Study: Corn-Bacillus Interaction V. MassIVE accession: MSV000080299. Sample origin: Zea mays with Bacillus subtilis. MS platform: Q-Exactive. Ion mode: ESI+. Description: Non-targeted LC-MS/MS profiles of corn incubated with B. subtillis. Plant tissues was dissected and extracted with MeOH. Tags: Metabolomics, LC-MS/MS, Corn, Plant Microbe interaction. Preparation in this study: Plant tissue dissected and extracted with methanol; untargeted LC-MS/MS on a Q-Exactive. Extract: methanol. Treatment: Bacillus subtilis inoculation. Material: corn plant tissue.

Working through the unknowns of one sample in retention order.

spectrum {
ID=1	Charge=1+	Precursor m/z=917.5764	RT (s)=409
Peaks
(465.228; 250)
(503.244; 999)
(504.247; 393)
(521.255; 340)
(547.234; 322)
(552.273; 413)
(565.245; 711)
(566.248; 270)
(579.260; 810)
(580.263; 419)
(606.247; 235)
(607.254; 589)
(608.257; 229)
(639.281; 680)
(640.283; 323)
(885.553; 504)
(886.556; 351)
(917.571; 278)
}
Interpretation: Ion formula probably C56H77N4O7+.
Ranked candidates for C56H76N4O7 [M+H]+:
- C=Cc1c(C)c2cc3nc(c4c5nc(cc6[nH]c(cc1[nH]2)c(C)c6CC)C(C)=C5C(=O)OC4(OC)C(=O)OC)C(CCC(=O)OCC=C(C)CCCC(C)CCCC(C)CCCC(C)C)C3C: 0.26
- C=Cc1c2[nH]c(c1C)C=C1N=C(C(=C(O)C(=O)OC)C3=NC(=CC4=NC(=C2)C(C)=C4CC)C(C)=C3C(=O)OC)C(CCC(=O)OCC=C(C)CCCC(C)CCCC(C)CCCC(C)C)C1C: 0.04
- something else: 0.70
Peak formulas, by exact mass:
- 547.234 C33H31N4O4+
- 565.245 C33H33N4O5+
- 579.260 C34H35N4O5+
- 606.247 C37H36NO7+
- 607.254 C35H35N4O6+
- 639.281 C36H39N4O7+
- 885.553 C55H73N4O6+ (loss of CH4O)
- 886.556 C55H74N4O6+•
- 917.571 C56H77N4O7+ precursor

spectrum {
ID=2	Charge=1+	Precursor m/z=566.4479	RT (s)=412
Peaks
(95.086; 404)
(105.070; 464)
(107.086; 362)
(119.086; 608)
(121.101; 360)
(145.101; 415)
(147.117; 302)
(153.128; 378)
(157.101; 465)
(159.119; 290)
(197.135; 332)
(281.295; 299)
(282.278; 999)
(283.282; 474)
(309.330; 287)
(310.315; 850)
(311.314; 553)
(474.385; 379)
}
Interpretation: By mass alone: 157.101 C12H13+, 147.117 C11H15+, 145.101 C11H13+, 121.101 C9H13+, 119.086 C9H11+, 107.086 C8H11+, 105.070 C8H9+, 95.086 C7H11+.

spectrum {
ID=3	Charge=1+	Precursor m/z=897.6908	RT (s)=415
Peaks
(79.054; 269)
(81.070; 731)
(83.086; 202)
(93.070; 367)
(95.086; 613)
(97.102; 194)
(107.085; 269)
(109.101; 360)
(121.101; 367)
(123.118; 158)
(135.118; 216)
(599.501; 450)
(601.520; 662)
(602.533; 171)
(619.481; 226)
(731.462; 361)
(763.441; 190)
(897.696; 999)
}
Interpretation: Ion C57H94NaO6+, likely [M+Na]+ of C57H94O6; structure open. This scan alone may not settle the call.
Peak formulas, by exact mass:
- 79.054 C6H7+
- 81.070 C6H9+
- 83.086 C6H11+
- 93.070 C7H9+
- 95.086 C7H11+
- 107.085 C8H11+
- 109.101 C8H13+
- 121.101 C9H13+
- 897.696 C57H94NaO6+ precursor

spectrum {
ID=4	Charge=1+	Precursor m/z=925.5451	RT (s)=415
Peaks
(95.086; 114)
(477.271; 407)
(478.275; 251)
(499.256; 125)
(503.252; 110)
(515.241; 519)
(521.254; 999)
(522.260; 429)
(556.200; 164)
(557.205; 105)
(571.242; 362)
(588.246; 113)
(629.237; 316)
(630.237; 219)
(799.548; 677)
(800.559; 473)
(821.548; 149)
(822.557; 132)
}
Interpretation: Tentatively C=Cc1c(C)c2cc3nc(c4c5nc(cc6[nH]c(cc1[nH]2)c(C)c6CC)C(C)=C5C(=O)OC4(O)C(=O)OC)C(CCC(=O)OCC=C(C)CCCC(C)CCCC(C)CCCC(C)C)C3C or a related isomer (C55H74N4O7, [M+Na]+). Likely class: Tetrapyrroles and derivatives. Another ion of the same compound would help confirm this.
Peak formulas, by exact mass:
- 95.086 C7H11+
- 556.200 C33H29N2NaO5+•
- 588.246 C34H35N3NaO5+
- 629.237 C35H34N4NaO6+
- 630.237 C36H35N2NaO7+•
- 822.557 C53H73N3NaO3+

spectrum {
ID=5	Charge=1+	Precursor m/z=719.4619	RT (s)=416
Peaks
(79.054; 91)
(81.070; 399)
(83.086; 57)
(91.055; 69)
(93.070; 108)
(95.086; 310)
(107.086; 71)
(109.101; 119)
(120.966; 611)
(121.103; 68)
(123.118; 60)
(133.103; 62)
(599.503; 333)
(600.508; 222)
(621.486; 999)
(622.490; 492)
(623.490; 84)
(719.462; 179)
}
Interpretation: Ion formula probably C39H69NaO8P+.
Peak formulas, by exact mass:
- 79.054 C6H7+
- 81.070 C6H9+
- 83.086 C6H11+
- 91.055 C7H7+
- 93.070 C7H9+
- 95.086 C7H11+
- 107.086 C8H11+
- 109.101 C8H13+
- 599.503 C37H68NaO4+
- 621.486 C39H66NaO4+ (loss of H3PO4)
- 719.462 C39H69NaO8P+ precursor

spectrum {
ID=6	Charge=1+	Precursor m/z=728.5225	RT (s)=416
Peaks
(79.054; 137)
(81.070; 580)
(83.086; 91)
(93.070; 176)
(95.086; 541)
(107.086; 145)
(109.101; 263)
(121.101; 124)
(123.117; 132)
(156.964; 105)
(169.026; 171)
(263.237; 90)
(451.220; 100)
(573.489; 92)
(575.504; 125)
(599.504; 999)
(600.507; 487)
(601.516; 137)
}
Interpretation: Likely CCCCCC=CCC=CCCCCCCCC(=O)OCC(COP(=O)(O)OC)OC(=O)CCCCCCCC=CCC=CCCCCC or a close isomer (C40H71O8P, [M+NH4]+).
Ranked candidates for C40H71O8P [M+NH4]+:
- CCCCCC=CCC=CCCCCCCCC(=O)OCC(COP(=O)(O)OC)OC(=O)CCCCCCCC=CCC=CCCCCC: 0.72
- CCC=CCC=CCC=CCCCCCCCCCC(=O)OC(COC(=O)CCCCCCCC=CCCCCCC)COP(=O)(O)OC: 0.03
- something else: 0.25
Peak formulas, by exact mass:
- 79.054 C6H7+
- 81.070 C6H9+
- 83.086 C6H11+
- 93.070 C7H9+
- 95.086 C7H11+
- 107.086 C8H11+
- 109.101 C8H13+
- 121.101 C9H13+
- 123.117 C9H15+
- 169.026 C4H10O5P+
- 263.237 C18H31O+
- 573.489 C37H65O4+
- 575.504 C37H67O4+
- 599.504 C39H67O4+
- 601.516 C39H69O4+

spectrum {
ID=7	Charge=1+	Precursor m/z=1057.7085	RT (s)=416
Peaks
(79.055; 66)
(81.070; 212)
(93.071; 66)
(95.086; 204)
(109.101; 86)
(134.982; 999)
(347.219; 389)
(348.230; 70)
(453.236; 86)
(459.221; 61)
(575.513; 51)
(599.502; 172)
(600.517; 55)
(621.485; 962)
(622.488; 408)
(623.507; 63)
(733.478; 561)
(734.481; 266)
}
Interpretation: By mass alone: 109.101 C8H13+, 95.086 C7H11+, 93.071 C7H9+, 81.070 C6H9+, 79.055 C6H7+.

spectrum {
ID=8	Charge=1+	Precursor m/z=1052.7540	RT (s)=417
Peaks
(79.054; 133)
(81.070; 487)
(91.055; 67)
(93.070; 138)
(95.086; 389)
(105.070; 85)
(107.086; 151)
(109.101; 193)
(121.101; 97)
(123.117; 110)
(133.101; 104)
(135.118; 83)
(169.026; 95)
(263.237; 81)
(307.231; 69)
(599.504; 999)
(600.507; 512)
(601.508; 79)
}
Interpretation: By mass alone: 133.101 C10H13+, 123.117 C9H15+, 121.101 C9H13+, 109.101 C8H13+, 107.086 C8H11+, 105.070 C8H9+, 95.086 C7H11+, 93.070 C7H9+, 91.055 C7H7+, 81.070 C6H9+, 79.054 C6H7+.

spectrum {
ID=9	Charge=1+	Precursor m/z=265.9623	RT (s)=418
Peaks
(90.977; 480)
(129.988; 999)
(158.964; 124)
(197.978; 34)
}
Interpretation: Likely inorganic or metal-containing ion.

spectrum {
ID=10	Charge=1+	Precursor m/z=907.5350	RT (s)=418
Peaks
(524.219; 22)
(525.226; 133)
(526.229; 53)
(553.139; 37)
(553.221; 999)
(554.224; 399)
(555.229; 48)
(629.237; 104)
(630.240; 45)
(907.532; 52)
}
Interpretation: Ion formula probably C55H72N4NaO6+.
Ranked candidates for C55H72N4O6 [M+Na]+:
- Pheophytin-b, C=Cc1c(C)c2cc3nc(c4c5[nH]c(cc6nc(cc1[nH]2)C(C=O)=C6CC)c(C)c5C(=O)C4C(=O)OC)C(CCC(=O)OCC=C(C)CCCC(C)CCCC(C)CCCC(C)C)C3C: 0.13
- something else: 0.87

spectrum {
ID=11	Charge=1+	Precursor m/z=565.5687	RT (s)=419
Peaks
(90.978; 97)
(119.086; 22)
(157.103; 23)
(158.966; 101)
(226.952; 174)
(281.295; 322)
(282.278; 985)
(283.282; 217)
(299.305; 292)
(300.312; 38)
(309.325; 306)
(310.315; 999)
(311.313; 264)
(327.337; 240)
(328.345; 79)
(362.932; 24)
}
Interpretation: Composition C36H73N2O2+; not identified further. This scan alone may not settle the call.
Peak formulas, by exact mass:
- 281.295 C18H37N2+
- 282.278 C18H36NO+
- 299.305 C18H39N2O+
- 309.325 C20H41N2+
- 327.337 C20H43N2O+

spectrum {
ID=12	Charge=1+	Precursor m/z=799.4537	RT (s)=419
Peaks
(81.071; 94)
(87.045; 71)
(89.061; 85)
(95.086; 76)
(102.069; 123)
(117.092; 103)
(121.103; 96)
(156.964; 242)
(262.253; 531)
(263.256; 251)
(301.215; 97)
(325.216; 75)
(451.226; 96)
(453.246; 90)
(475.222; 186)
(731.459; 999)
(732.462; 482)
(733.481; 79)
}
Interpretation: By mass alone: 95.086 C7H11+, 89.061 C4H9O2+, 87.045 C4H7O2+, 81.071 C6H9+.
